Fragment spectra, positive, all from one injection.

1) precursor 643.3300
{"ions": [[55.0547, 0.193, "C4H7+"], [83.0857, 0.248, "C6H11+"], [89.0598, 0.313], [126.0914, 0.551, "C7H12NO+"], [138.0912, 0.223, "C8H12NO+"], [166.0865, 0.461, "C9H12NO2+"], [180.1019, 0.907, "C10H14NO2+"], [193.1333, 0.530, "C11H17N2O+"], [206.0815, 0.193, "C11H12NO3+"], [273.1598, 0.303, "C16H21N2O2+"], [289.1539, 0.282, "C16H21N2O3+"], [290.1607, 0.260, "C13H24NO6+"], [291.1684, 0.373], [303.1690, 1.000, "C17H23N2O3+"], [331.1652, 0.284, "C18H23N2O4+"], [393.1663, 0.497, "C19H25N2O7+"], [415.1862, 0.274, "C22H27N2O6+"], [416.1935, 0.412], [482.2267, 0.258, "C26H32N3O6+"], [500.2378, 0.198, "C26H34N3O7+"], [501.2408, 0.230, "C30H33N2O5+"], [518.2484, 0.589, "C26H36N3O8+"]]}
Call: Best ion formula, uncertain: C33H47N4O9+. This scan alone may not settle the call. Estimated probability 0.61. Elutes at 3.3 min.

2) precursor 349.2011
{"ions": [[81.0700, 0.384, "C6H9+"], [93.0698, 0.202, "C7H9+"], [95.0855, 0.375, "C7H11+"], [107.0854, 0.306, "C8H11+"], [109.1012, 0.542, "C8H13+"], [121.1011, 0.219], [145.1010, 0.216, "C11H13+"], [147.1168, 0.209, "C11H15+"], [159.1168, 0.215, "C12H15+"], [164.1069, 0.768], [166.0863, 0.779], [180.1018, 0.441], [224.1284, 0.607], [225.1639, 0.317, "C17H21+"], [243.1740, 0.300, "C17H23O+"], [267.1740, 0.307, "C19H23O+ loss of CH6O4"], [285.1843, 0.737, "C19H25O2+ loss of CH2O2 + H2O"], [289.1791, 0.542, "C18H25O3+ loss of C2H4O2"], [303.1944, 0.521, "C19H27O3+ loss of CH2O2"], [313.2151, 0.221], [331.1896, 0.558, "C20H27O4+ loss of H2O"], [349.2005, 1.000, "C20H29O5+ precursor"]]}
Call: Best ion formula, uncertain: C20H29O5+. Estimated probability 0.79. Elutes at 3.3 min.

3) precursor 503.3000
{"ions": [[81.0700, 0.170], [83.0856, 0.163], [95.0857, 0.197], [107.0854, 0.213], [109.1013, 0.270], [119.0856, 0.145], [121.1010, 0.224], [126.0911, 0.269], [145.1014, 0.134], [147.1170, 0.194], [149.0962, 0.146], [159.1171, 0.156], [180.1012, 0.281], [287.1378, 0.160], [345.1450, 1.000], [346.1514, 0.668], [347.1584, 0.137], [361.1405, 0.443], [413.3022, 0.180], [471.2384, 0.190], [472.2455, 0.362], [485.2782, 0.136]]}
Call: Best ion formula, uncertain: C29H43O7+. Elutes at 3.3 min.

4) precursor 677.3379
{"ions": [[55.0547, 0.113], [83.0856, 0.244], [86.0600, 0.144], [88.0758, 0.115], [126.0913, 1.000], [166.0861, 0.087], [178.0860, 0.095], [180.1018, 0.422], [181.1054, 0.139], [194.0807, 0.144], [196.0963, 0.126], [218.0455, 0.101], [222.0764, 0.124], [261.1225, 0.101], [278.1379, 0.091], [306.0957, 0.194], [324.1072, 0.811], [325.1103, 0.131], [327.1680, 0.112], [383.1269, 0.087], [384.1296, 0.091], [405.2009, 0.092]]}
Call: Small ions: 88.0758 C4H10NO+, 86.0600 C4H8NO+, 83.0856 C6H11+, 55.0547 C4H7+. No confident formula. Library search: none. Elutes at 3.4 min.

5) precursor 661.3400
{"ions": [[83.0855, 0.195, "C6H11+"], [88.0757, 0.448, "C4H10NO+"], [126.0913, 0.533, "C7H12NO+"], [150.0913, 0.222, "C9H12NO+"], [164.0708, 0.259, "C9H10NO2+"], [166.0863, 0.356, "C9H12NO2+"], [168.1019, 0.277, "C9H14NO2+"], [180.1018, 0.817, "C10H14NO2+"], [182.0809, 0.202, "C9H12NO3+"], [194.0807, 0.288, "C10H12NO3+"], [206.0811, 0.274, "C11H12NO3+"], [212.0919, 0.181, "C10H14NO4+"], [236.0917, 0.315, "C12H14NO4+"], [275.1748, 0.247, "C16H23N2O2+"], [280.0811, 0.237, "C13H14NO6+"], [303.1696, 1.000, "C17H23N2O3+"], [304.1724, 0.205], [305.1850, 0.297, "C17H25N2O3+"], [324.1075, 0.296, "C15H18NO7+"], [331.1647, 0.210, "C18H23N2O4+"], [333.1449, 0.187, "C17H21N2O5+"], [518.2520, 0.185]]}
Call: Best ion formula, uncertain: C33H49N4O10+. This scan alone may not settle the call. Estimated probability 0.61. Elutes at 3.5 min.

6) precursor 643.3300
{"ions": [[126.0913, 0.136, "C7H12NO+"], [138.0914, 0.053, "C8H12NO+"], [166.0862, 0.109, "C9H12NO2+"], [180.1018, 0.467, "C10H14NO2+"], [193.1335, 0.103, "C11H17N2O+"], [206.0814, 0.058, "C11H12NO3+"], [210.1123, 0.245, "C11H16NO3+"], [275.1384, 0.056, "C15H19N2O3+"], [278.1013, 0.053, "C14H16NO5+"], [289.1552, 0.070, "C16H21N2O3+"], [290.1024, 0.065, "C15H16NO5+"], [290.1617, 0.052], [303.1695, 1.000, "C17H23N2O3+"], [304.1726, 0.163], [305.1846, 0.154, "C17H25N2O3+"], [308.1126, 0.100, "C15H18NO6+"], [329.1831, 0.105], [335.1961, 0.117, "C18H27N2O4+"], [400.2230, 0.090, "C22H30N3O4+"], [415.1856, 0.093, "C22H27N2O6+"], [433.1967, 0.222, "C22H29N2O7+"], [434.1996, 0.053]]}
Call: Best ion formula, uncertain: C33H47N4O9+. This scan alone may not settle the call. Estimated probability 0.69. Elutes at 3.5 min.

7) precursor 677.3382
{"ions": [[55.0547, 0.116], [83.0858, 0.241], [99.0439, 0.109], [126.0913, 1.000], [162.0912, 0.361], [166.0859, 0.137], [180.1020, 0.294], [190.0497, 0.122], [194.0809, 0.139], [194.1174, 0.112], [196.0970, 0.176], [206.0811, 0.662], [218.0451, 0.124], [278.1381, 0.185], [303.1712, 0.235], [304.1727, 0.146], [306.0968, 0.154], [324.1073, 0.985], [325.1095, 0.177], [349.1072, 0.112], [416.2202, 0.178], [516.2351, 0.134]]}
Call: Small ions: 83.0858 C6H11+, 55.0547 C4H7+. No confident formula. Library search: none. Elutes at 3.6 min.

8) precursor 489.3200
{"ions": [[81.0701, 0.060, "C6H9+"], [85.0649, 0.043, "C5H9O+"], [93.0698, 0.045, "C7H9+"], [95.0855, 0.079, "C7H11+"], [107.0855, 0.073, "C8H11+"], [109.1013, 0.083, "C8H13+"], [119.0855, 0.048, "C9H11+"], [121.1011, 0.081], [123.1168, 0.036, "C9H15+"], [130.0499, 0.118], [133.1013, 0.055], [140.0680, 0.039], [145.1013, 0.047, "C11H13+"], [147.1169, 0.047, "C11H15+"], [157.1016, 0.043, "C12H13+"], [159.1168, 0.055, "C12H15+"], [171.1162, 0.037, "C13H15+"], [180.1017, 0.131], [196.0969, 0.086], [447.2719, 0.047, "C24H40NaO6+ loss of C3H6"], [471.3059, 0.041, "C27H44NaO5+ loss of H2O"], [489.3189, 1.000, "C27H46NaO6+ precursor"]]}
Call: Likely formula C27H46O6 ([M+Na]+, ion C27H46NaO6+). Estimated probability 0.76. Elutes at 3.6 min.

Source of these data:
Source: Rattus norvegicus
Mass spectrometer: Q Exactive
Study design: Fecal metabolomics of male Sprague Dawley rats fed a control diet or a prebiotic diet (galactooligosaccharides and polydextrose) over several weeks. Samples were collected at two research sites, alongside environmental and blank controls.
Sample metadata: material: feces
Study: ONR RatStudy
Tags: Sleep Deprivation
